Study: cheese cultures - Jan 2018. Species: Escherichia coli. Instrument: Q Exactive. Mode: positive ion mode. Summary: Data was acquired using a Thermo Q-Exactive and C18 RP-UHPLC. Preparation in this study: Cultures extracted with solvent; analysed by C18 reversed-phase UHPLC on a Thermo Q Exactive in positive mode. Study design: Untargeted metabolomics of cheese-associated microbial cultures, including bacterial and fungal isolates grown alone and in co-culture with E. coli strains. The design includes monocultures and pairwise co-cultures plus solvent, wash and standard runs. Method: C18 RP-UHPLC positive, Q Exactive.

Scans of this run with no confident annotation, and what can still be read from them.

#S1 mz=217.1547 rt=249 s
Major (above 50% of base peak): [85.0397 [C3H5N2O+] 142.1227 [C8H16NO+ (loss of C2H5NO2)] 173.0702 217.1547 [C10H21N2O3+ precursor]]
Moderate (15-50%): [60.0448 [C2H6NO+] 70.0654 [C4H8N+] 71.0858 [C5H11+] 74.0603 [C3H8NO+] 87.0554 [C3H7N2O+] 99.0805 [C6H11O+] 114.1278 [C7H16N+] 125.0959 [C8H13O+ (loss of C2H8N2O2)] 157.1223 [C9H17O2+ (loss of CH4N2O)] 182.0755]
Minor (below 15%): [55.0548 [C4H7+] 61.0400 72.0810 [C4H10N+] 79.0544 [C6H7+] 83.0492 [C5H7O+] 83.0855 [C6H11+] 84.0444 [C4H6NO+] 103.0499 [C3H7N2O2+] 106.0500 [C3H8NO3+] 107.0855 [C8H11+] 117.0656 [C4H9N2O2+] 124.1121 [C8H14N+ (loss of C2H7NO3)] 129.0658 [C5H9N2O2+ (loss of C5H12O)] 159.0727 164.0648 168.1020 [C9H14NO2+ (loss of CH7NO)] 171.0759 185.1286 [C9H17N2O2+ (loss of CH4O)] 194.1171]
Result: Likely formula C10H20N2O3 ([M+H]+, ion C10H21N2O3+). (p = 0.85)

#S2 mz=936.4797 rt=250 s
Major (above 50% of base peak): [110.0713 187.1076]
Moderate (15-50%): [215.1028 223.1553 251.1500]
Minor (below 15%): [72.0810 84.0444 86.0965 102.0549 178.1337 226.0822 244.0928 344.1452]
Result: Small ions: 110.0713 C5H8N3+, 102.0549 C4H8NO2+, 86.0965 C5H12N+, 84.0444 C4H6NO+, 72.0810 C4H10N+.

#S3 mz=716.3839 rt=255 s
Major (above 50% of base peak): [86.0965 [C5H12N+]]
Moderate (15-50%): [70.0654 [C4H8N+] 84.0445 [C4H6NO+] 84.0808 [C5H10N+] 102.0549 [C4H8NO2+] 183.1127 [C9H15N2O2+] 199.0712 [C8H11N2O4+] 200.1391 [C9H18N3O2+] 217.0819 [C8H13N2O5+] 228.1342 [C10H18N3O3+] 245.0766 [C9H13N2O6+] 359.1198]
Minor (below 15%): [60.0448 [C2H6NO+] 70.0290 [C3H4NO+] 87.0553 [C3H7N2O+] 101.0709 [C4H9N2O+] 106.0497 [C3H8NO3+] 120.0806 [C8H10N+] 129.1021 [C6H13N2O+] 130.0497 [C5H8NO3+] 138.0913 [C8H12NO+] 154.1589 [C10H20N+] 155.1178 [C8H15N2O+] 169.1334 [C9H17N2O+] 211.1078 [C10H15N2O3+] 216.0979 [C8H14N3O4+] 226.0824 [C9H12N3O4+] 229.1180 [C10H17N2O4+] 244.0924 [C9H14N3O5+] 294.1443 [C14H20N3O4+] 330.1660 358.1603 427.1820 455.1766 [C19H27N4O9+] 472.2037 [C19H30N5O9+]]
Result: Likely formula C31H53N7O12 ([M+H]+, ion C31H54N7O12+). (p = 0.79)

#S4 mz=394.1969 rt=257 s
Major (above 50% of base peak): [120.0807 [C8H10N+] 235.1076 [C12H15N2O3+]]
Moderate (15-50%): [86.0965 [C5H12N+]]
Minor (below 15%): [70.0654 [C4H8N+] 130.0650 [C9H8N+] 132.1019 [C6H14NO2+] 189.1021 [C11H13N2O+] 218.0811 [C12H12NO3+] 236.1108 263.1022 [C13H15N2O4+]]
Result: Likely formula C19H27N3O6 ([M+H]+, ion C19H28N3O6+). Likely class: Polypeptides. (p = 0.97).
Candidates for C19H27N3O6 [M+H]+, with the chance of each: Asp-Phe-Leu, CC(C)CC(NC(=O)C(Cc1ccccc1)NC(=O)C(N)CC(=O)O)C(=O)O: 0.30 | Asp-Phe-Ile, CCC(C)C(NC(=O)C(Cc1ccccc1)NC(=O)C(N)CC(=O)O)C(=O)O: 0.18 | not listed: 0.52

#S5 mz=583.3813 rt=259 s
Major (above 50% of base peak): [70.0654 [C4H8N+] 86.0964 [C5H12N+] 183.1490 [C10H19N2O+] 211.1439 [C11H19N2O2+]]
Moderate (15-50%): [147.0763 [C5H11N2O3+] 260.1600 [C11H22N3O4+] 324.2278 [C17H30N3O3+]]
Minor (below 15%): [98.0599 [C5H8NO+] 126.0548 [C6H8NO2+] 130.0498 [C5H8NO3+] 155.0814 [C7H11N2O2+] 199.1803 [C11H23N2O+] 212.1473 409.3169 437.3120 [C23H41N4O4+] 470.2969 [C22H40N5O6+] 583.3813 [C28H51N6O7+ precursor]]
Result: Tentatively CC(C)CC(N)C(=O)N1CCCC1C(=O)NC(CC(C)C)C(=O)NC(CC(C)C)C(=O)NC(CCC(N)=O)C(=O)O or a related isomer (C28H50N6O7, [M+H]+). Likely class: Polypeptides. (p = 0.52)

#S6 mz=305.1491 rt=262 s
Major (above 50% of base peak): [116.0705 [C5H10NO2+]]
Moderate (15-50%): [70.0654 [C4H8N+] 120.0807 [C8H10N+]]
Minor (below 15%): [162.0912 [C10H12NO+]]
Result: [M+H]+ of C16H20N2O4; probably CC(=O)NC(Cc1ccccc1)C(=O)N1CCCC1C(=O)O or a near isomer. Likely class: Carboxylic acids and derivatives. (p = 0.75).
Candidates for C16H20N2O4 [M+H]+, with the chance of each: CC(=O)NC(Cc1ccccc1)C(=O)N1CCCC1C(=O)O: 0.75 | not listed: 0.25

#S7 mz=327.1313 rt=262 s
Major (above 50% of base peak): [230.0785 [C11H13NNaO3+ (loss of C5H7NO)] 327.1309 [C16H20N2NaO4+ precursor]]
Moderate (15-50%): [138.0524 [C5H9NNaO2+]]
Minor (below 15%): [70.0653 [C4H8N+] 231.0817]
Result: [M+Na]+ of C16H20N2O4; probably CC(=O)NC(Cc1ccccc1)C(=O)N1CCCC1C(=O)O or a near isomer. Likely class: Carboxylic acids and derivatives. (p = 0.72).
Candidates for C16H20N2O4 [M+Na]+, with the chance of each: CC(=O)NC(Cc1ccccc1)C(=O)N1CCCC1C(=O)O: 0.72 | not listed: 0.28

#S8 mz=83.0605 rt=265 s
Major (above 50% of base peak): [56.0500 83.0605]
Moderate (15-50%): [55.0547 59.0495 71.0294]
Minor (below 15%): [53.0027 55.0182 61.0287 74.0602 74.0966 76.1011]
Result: Likely formula C4H6N2 ([M+H]+, ion C4H7N2+).
